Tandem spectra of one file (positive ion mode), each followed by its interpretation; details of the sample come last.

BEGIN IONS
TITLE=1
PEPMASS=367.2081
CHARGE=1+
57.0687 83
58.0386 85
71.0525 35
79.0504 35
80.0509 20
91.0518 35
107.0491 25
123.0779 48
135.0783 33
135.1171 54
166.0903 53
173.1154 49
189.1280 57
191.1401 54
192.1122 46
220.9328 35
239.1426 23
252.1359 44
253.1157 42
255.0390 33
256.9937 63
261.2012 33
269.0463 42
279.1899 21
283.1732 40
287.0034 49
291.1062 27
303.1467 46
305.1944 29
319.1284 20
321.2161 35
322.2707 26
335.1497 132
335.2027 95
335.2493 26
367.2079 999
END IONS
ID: No confident formula. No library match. RT 15.3 min.

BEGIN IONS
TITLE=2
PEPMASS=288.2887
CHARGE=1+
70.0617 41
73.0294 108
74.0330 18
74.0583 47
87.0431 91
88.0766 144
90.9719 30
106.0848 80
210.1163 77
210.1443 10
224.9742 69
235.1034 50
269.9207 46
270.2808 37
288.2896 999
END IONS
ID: Tentative composition C17H38NO2+. RT 14.4 min.

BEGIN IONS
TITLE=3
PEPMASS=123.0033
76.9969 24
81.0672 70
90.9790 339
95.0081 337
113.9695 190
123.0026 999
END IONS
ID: Likely inorganic or metal-containing ion. A better scan would help confirm this. (p = 0.74). RT 15.3 min.

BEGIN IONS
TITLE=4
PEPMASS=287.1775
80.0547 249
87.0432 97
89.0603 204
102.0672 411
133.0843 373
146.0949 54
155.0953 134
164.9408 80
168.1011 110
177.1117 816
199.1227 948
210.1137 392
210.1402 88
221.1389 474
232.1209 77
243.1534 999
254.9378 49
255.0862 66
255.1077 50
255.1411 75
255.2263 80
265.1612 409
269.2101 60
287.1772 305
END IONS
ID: No confident formula. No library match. RT 14.8 min.

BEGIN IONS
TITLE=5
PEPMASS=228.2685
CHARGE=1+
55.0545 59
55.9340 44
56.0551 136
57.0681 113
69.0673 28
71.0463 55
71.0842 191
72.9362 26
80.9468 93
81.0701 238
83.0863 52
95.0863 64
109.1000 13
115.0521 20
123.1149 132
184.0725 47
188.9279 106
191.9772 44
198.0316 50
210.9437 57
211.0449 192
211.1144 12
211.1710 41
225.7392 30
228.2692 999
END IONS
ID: No confident formula. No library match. RT 15.1 min.

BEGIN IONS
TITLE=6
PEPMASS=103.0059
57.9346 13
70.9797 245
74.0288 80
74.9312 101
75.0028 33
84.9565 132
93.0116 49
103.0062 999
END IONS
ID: Likely inorganic or metal-containing ion. (p = 0.80). RT 14.6 min.

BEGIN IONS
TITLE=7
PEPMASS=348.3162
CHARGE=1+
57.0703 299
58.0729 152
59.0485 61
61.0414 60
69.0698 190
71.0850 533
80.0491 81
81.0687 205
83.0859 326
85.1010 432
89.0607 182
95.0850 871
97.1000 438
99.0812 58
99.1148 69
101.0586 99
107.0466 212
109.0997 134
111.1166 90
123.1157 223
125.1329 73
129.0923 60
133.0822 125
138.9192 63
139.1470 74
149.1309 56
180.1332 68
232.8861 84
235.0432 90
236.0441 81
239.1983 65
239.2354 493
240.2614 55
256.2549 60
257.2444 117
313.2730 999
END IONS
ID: No confident formula. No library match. RT 15.2 min.

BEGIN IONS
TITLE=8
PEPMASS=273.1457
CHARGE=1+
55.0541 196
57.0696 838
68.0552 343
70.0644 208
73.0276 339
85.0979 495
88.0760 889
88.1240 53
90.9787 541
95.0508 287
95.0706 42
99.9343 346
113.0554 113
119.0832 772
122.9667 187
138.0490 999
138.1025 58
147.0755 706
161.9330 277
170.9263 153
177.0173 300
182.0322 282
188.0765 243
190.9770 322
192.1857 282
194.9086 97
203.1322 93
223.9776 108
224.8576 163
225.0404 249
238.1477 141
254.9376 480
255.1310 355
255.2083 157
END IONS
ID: No confident formula. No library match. RT 15.3 min.

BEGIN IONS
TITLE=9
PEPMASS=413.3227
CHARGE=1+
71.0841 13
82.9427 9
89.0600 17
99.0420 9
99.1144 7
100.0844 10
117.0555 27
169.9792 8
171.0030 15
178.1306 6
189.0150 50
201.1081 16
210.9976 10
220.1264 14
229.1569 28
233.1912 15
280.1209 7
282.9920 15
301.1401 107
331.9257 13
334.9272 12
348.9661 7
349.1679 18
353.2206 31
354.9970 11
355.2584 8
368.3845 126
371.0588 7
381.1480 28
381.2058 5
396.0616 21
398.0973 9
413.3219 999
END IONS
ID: Tentative composition C22H46NaO5+. This ion alone may not settle the call. RT 15.3 min.

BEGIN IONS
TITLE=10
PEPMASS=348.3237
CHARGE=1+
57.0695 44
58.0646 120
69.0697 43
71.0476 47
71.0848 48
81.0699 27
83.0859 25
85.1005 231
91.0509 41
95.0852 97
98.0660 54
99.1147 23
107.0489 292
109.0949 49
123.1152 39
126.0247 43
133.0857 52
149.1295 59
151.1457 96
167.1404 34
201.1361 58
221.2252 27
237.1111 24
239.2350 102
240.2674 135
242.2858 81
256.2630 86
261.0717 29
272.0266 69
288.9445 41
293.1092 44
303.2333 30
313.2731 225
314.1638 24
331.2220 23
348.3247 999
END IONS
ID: Tentative composition C23H42NO+. A better scan would help confirm this. (p = 0.73). RT 15.1 min.
Peak assignments: 348.3247: C23H42NO+ precursor; 256.2630: C16H34NO+ (C7H8 lost); 240.2674: C16H34N+ (C7H8O lost); 239.2350: C16H31O+ (C7H11N lost); 221.2252: C16H29+ (C7H13NO lost); 107.0489: C7H7O+; 95.0852: C7H11+; 85.1005: C6H13+; 83.0859: C6H11+; 81.0699: C6H9+; 71.0848: C5H11+; 69.0697: C5H9+; 58.0646: C3H8N+; 57.0695: C4H9+

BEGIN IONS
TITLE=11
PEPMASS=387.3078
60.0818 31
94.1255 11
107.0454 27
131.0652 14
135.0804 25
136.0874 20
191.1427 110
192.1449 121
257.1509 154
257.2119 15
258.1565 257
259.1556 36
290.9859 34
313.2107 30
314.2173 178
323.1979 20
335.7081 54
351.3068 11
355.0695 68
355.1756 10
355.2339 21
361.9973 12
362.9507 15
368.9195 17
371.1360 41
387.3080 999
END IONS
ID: The ion is C25H40NO2+. What was isolated is the M+1 isotope of that ion. RT 15.0 min.

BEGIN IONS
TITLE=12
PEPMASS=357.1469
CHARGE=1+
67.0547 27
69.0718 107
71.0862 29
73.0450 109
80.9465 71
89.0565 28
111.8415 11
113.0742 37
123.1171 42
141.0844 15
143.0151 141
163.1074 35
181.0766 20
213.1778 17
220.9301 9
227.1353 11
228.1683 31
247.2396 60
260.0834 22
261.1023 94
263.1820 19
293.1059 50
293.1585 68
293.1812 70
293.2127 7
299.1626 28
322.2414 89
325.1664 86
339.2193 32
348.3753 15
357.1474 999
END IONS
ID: No confident formula. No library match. RT 15.4 min.

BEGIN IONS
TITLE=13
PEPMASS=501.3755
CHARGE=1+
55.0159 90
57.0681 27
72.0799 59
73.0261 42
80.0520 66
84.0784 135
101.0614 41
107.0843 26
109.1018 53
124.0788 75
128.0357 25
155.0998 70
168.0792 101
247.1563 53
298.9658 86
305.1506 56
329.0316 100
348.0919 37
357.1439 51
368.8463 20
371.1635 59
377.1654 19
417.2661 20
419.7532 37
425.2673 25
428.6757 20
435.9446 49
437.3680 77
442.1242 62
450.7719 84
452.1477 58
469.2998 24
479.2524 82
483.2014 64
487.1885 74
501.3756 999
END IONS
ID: No confident formula. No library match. RT 15.3 min.

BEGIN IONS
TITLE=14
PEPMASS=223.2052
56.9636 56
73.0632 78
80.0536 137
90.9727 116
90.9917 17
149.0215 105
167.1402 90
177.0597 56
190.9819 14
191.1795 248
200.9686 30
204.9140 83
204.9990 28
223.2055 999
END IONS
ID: Tentative composition C15H27O+. A better scan would help confirm this. RT 14.9 min.

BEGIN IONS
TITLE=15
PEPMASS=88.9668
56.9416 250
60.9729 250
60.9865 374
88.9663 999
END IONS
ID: Likely inorganic or metal-containing ion. (p = 0.80). RT 14.2 min.

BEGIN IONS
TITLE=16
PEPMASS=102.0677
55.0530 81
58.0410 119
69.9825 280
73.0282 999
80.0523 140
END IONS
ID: No confident formula. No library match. RT 14.7 min.

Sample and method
Organism or sample type: Mus musculus
Acquired on: 6545 Q-TOF LC/MS
Sample: treatment: ARDS, engineered EVs (IL10); latitude and longitude as deposited: 40.00 N, 83.02 W; health: ARDS; material: bronchoalveolar lavage fluid; extract: chloroform-methanol-water (1:3:1)
Study: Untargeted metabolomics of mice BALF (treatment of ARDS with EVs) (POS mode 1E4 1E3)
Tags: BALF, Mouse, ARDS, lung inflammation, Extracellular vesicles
